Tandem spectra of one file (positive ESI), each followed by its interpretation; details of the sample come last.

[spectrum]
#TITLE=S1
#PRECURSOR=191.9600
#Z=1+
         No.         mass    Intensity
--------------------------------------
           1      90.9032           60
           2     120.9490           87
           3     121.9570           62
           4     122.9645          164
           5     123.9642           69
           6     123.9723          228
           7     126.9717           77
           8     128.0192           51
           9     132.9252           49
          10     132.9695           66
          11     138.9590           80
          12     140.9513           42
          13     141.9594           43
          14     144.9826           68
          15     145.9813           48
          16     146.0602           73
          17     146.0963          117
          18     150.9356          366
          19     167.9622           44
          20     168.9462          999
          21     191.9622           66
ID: Reads as inorganic or metal-containing ion. Confidence 0.80. RT = 712 s

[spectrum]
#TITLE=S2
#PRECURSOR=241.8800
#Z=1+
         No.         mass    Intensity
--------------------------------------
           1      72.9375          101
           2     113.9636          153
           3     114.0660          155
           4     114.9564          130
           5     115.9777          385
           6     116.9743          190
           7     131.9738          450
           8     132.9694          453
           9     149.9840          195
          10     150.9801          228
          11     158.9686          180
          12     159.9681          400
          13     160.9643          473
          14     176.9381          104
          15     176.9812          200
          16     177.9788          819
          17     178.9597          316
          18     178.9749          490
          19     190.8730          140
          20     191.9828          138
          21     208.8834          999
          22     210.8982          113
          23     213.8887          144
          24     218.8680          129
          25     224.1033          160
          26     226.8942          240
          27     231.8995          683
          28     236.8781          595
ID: Reads as inorganic or metal-containing ion. Confidence 0.80. RT = 712 s

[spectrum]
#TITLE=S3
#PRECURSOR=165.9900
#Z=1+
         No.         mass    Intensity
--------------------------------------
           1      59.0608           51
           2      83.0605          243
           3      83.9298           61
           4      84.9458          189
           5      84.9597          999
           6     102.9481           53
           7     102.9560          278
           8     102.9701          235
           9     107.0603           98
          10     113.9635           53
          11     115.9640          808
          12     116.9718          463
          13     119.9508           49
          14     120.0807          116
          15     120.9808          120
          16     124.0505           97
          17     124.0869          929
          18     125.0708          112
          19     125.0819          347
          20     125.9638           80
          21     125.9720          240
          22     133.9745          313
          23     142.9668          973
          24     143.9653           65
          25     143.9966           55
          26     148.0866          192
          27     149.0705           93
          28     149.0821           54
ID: Reads as inorganic or metal-containing ion. A better scan would help confirm this. Confidence 0.78. RT = 712 s

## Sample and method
Organism or sample type: Homo sapiens
Acquired on: Q Exactive
Study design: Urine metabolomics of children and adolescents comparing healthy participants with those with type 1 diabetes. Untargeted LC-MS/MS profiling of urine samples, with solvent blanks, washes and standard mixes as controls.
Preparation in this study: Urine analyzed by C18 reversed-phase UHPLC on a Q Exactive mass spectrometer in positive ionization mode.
Run details: clinical group: healthy; material: urine; method: C18 RP-UHPLC positive mode, Q Exactive
Study: SEED Grants - - Urine
